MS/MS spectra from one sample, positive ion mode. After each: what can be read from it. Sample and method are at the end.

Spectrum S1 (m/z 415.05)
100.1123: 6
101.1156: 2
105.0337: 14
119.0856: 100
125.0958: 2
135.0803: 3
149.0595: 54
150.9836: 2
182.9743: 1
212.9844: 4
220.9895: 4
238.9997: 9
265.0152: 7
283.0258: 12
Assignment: By mass alone: 119.0856 C9H11+, 100.1123 C6H14N+. No confident formula. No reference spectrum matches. RT = 4.9 min

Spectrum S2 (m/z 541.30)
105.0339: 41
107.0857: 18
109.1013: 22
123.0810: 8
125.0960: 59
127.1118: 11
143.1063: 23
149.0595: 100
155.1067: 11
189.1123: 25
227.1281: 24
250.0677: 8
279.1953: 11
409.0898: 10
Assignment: By mass alone: 155.1067 C9H15O2+, 143.1063 C8H15O2+, 127.1118 C8H15O+, 125.0960 C8H13O+, 123.0810 C8H11O+, 109.1013 C8H13+, 107.0857 C8H11+. No confident formula. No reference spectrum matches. RT = 4.9 min

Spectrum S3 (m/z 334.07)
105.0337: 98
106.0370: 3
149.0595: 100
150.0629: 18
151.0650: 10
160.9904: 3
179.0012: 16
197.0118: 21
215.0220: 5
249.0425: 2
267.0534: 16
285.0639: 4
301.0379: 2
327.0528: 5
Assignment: No confident formula. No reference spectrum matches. RT = 4.8 min

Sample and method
The study covers: Homo sapiens, Felis catus
Acquired on: qExactive
Study design: Swab samples from skin, mouth, stool, fermented foods and household surfaces were collected from people who ferment foods at home, to study the chemical ecology of home food fermentation. Samples were analysed by untargeted LC-MS/MS within 48 hours of collection.
Sample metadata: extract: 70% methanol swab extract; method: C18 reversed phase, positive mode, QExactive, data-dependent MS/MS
Title: Fermentation Festival Samples GNPS
Tags: Fermentation
